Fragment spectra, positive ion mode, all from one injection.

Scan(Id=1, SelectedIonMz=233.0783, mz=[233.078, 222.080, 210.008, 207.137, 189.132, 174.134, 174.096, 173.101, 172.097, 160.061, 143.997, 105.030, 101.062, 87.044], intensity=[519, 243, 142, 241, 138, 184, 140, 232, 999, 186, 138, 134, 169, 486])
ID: Tentative composition C11H14NaO4+. This ion alone may not settle the call. Much of the strong signal is not assigned to this ion. Retention time: 2.5 min.

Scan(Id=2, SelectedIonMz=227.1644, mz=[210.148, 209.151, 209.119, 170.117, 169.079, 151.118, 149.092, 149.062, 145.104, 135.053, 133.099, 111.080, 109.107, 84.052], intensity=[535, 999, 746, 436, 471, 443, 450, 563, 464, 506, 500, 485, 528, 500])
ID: Tentative composition C13H23O3+. Much of the strong signal is not assigned to this ion. Retention time: 2.8 min.

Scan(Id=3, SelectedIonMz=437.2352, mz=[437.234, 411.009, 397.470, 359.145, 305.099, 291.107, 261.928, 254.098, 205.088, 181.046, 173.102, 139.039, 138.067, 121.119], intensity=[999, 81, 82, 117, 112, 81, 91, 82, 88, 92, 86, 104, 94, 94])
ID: Tentative composition C18H38NaO10+. This ion alone may not settle the call. Retention time: 2.6 min.

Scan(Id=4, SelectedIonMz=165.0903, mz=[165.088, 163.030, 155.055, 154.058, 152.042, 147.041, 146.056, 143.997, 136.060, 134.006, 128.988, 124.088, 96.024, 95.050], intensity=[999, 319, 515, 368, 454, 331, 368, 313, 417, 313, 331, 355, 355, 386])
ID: Tentative composition C8H14NaO2+. This ion alone may not settle the call. Much of the strong signal is not assigned to this ion. Retention time: 2.6 min.

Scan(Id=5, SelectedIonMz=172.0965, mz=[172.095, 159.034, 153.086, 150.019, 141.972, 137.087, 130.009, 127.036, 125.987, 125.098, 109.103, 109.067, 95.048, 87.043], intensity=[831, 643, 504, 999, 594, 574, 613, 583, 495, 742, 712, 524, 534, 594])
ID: Tentative composition C8H14NO3+. This scan alone may not settle the call. Much of the strong signal is not assigned to this ion. Retention time: 2.6 min.

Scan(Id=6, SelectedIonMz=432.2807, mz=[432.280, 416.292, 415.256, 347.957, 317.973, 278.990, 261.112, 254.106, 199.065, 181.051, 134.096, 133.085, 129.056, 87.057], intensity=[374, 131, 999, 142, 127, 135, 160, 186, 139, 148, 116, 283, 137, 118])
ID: Composition C18H42NO10+; not identified further. This scan alone may not settle the call. Retention time: 2.6 min.

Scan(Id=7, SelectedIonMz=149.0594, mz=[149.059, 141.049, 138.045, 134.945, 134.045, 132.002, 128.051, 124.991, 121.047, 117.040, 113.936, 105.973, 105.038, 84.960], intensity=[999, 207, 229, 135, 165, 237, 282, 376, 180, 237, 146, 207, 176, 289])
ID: Tentative composition C9H9O2+. This scan alone may not settle the call. Much of the strong signal is not assigned to this ion. Retention time: 2.8 min.

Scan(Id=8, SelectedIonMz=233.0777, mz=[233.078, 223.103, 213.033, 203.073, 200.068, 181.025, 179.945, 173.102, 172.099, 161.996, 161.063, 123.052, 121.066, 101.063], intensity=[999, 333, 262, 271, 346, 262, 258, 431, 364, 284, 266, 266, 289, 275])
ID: Tentative composition C11H14NaO4+. This ion alone may not settle the call. Much of the strong signal is not assigned to this ion. Retention time: 2.7 min.

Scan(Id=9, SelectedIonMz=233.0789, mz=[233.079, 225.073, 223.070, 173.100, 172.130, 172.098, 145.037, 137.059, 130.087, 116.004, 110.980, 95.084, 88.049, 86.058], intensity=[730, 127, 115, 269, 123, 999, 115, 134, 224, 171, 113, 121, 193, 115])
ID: Tentative composition C11H14NaO4+. This ion alone may not settle the call. Much of the strong signal is not assigned to this ion. Retention time: 2.6 min.

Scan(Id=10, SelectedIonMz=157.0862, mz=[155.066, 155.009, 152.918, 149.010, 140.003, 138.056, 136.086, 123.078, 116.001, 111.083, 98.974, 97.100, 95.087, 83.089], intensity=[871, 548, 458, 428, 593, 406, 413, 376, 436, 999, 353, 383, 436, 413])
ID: Composition C8H13O3+; not identified further. This scan alone may not settle the call. Much of the strong signal is not assigned to this ion. Retention time: 2.8 min.

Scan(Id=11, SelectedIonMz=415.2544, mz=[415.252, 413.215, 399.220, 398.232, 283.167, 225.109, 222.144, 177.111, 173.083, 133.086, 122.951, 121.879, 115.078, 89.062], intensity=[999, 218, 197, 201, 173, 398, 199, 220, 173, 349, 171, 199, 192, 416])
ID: Composition C18H39O10+; not identified further. This scan alone may not settle the call. Much of the strong signal is not assigned to this ion. Retention time: 2.7 min.

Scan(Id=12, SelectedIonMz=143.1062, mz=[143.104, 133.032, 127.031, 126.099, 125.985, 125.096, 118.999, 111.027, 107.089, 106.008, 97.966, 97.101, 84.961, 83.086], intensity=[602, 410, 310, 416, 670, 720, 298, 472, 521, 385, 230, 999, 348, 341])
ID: Losses from the precursor: H2O to 125.096, CH2O2 to 97.101, C2H4O2 to 83.086. Small ions: 97.101 C7H13+, 83.086 C6H11+. Retention time: 2.8 min.

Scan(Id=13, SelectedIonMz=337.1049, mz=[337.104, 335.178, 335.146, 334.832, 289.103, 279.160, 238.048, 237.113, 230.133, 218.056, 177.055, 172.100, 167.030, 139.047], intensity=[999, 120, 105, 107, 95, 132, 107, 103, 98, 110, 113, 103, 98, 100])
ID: Tentative composition C18H18NaO5+. This ion alone may not settle the call. Retention time: 2.6 min.

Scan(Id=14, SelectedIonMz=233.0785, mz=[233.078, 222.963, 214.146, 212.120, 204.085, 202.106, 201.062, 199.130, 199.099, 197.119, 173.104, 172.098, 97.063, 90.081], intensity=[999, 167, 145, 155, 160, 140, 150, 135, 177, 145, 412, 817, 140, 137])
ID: Tentative composition C11H14NaO4+. This ion alone may not settle the call. Much of the strong signal is not assigned to this ion. Retention time: 2.7 min.

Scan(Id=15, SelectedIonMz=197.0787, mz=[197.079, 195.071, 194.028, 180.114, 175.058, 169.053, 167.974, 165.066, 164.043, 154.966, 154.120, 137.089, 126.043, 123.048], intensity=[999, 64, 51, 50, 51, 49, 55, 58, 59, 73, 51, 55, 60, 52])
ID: Composition C8H14NaO4+; not identified further. This ion alone may not settle the call. Retention time: 2.7 min.

Scan(Id=16, SelectedIonMz=215.1393, mz=[215.138, 199.099, 198.135, 197.127, 185.097, 172.134, 158.092, 156.131, 154.123, 151.113, 137.100, 135.079, 117.038, 111.120], intensity=[145, 93, 122, 219, 83, 999, 80, 77, 959, 77, 177, 89, 76, 80], label=["C10H19N2O3+ precursor", "", "", "C10H17N2O2+", "", "C9H18NO2+", "", "", "C9H16NO+", "", "", "", "", ""])
ID: Tentative composition C10H19N2O3+. Confidence 0.85. Retention time: 2.7 min.

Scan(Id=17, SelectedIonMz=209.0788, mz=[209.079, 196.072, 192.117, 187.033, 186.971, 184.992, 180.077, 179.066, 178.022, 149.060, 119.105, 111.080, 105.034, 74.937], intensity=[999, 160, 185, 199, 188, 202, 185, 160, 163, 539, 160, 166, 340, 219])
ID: Tentative composition C9H14NaO4+. Much of the strong signal is not assigned to this ion. Retention time: 2.5 min.

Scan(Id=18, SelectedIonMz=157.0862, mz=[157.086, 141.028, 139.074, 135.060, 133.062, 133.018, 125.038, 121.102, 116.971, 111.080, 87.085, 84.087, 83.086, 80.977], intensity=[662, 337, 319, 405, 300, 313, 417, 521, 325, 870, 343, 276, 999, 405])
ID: Composition C8H13O3+; not identified further. Much of the strong signal is not assigned to this ion. Retention time: 2.7 min.

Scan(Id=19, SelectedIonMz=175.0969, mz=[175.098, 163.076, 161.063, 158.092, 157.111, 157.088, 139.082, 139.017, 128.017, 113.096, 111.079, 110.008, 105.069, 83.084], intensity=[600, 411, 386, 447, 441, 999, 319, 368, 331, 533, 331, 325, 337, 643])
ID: C8H15O4+; most likely C8H14O4 as [M+H]+. No structure assigned. Much of the strong signal is not assigned to this ion. Retention time: 2.8 min.

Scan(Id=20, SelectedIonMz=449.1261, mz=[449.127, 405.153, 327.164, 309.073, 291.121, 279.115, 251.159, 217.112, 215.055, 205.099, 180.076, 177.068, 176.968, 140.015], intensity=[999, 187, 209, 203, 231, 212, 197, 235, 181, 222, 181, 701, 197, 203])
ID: Composition C15H32O9P3+; not identified further. This scan alone may not settle the call. Retention time: 2.9 min.

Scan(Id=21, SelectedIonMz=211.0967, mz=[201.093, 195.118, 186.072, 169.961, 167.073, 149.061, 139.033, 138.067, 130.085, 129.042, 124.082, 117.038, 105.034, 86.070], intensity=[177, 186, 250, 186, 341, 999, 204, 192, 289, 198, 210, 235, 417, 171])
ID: Tentative composition C11H15O4+. Much of the strong signal is not assigned to this ion. Retention time: 2.8 min.

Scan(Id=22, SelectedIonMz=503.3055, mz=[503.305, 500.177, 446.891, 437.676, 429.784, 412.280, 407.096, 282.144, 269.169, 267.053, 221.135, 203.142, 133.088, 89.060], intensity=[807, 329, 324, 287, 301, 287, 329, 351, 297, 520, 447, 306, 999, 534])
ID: Composition C22H47O12+; not identified further. This scan alone may not settle the call. Much of the strong signal is not assigned to this ion. Retention time: 2.9 min.

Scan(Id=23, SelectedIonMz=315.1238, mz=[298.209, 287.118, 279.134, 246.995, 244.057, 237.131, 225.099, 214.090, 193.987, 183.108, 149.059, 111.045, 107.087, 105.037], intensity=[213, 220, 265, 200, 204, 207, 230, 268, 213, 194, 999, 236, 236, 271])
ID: Tentative composition C18H19O5+. Much of the strong signal is not assigned to this ion. Retention time: 2.8 min.

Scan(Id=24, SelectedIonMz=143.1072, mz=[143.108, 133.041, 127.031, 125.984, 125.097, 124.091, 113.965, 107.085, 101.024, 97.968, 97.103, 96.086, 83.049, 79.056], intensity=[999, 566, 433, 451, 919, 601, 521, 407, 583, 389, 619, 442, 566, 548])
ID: Composition C8H15O2+; not identified further. Retention time: 2.9 min.

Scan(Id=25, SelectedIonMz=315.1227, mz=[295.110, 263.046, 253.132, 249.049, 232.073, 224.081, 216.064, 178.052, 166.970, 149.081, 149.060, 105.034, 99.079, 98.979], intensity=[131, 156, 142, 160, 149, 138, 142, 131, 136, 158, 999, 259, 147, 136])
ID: Tentative composition C18H19O5+. This scan alone may not settle the call. Much of the strong signal is not assigned to this ion. Retention time: 2.7 min.

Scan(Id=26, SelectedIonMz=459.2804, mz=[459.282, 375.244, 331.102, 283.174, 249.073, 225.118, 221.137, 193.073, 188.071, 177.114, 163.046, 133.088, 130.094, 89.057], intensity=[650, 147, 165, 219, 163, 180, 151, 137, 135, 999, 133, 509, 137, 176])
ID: Composition C20H43O11+; not identified further. This scan alone may not settle the call. Much of the strong signal is not assigned to this ion. Retention time: 2.8 min.

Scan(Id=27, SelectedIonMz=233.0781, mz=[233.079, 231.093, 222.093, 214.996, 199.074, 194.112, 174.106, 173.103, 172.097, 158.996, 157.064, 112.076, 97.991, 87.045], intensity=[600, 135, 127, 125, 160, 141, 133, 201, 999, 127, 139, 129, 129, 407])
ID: Tentative composition C11H14NaO4+. This ion alone may not settle the call. Much of the strong signal is not assigned to this ion. Retention time: 2.6 min.

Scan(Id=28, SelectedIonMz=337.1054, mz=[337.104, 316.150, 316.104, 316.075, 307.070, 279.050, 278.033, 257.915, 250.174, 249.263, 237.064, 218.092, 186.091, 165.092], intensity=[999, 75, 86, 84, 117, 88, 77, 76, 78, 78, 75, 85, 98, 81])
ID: Tentative composition C18H18NaO5+. This ion alone may not settle the call. Retention time: 2.6 min.

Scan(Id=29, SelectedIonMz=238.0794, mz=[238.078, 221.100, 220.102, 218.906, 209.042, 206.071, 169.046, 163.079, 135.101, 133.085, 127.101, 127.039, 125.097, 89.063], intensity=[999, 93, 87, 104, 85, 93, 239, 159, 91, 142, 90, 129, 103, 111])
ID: No confident match or formula. Retention time: 2.8 min.

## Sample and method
Organism: Homo sapiens
MS platform: maXis (Bruker Daltonics maXis series)
Preparation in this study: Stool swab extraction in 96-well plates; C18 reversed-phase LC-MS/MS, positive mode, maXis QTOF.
Sample: material: human stool
Data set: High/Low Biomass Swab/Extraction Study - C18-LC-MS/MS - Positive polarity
Tags: HighBiomass, LowBiomass
Repository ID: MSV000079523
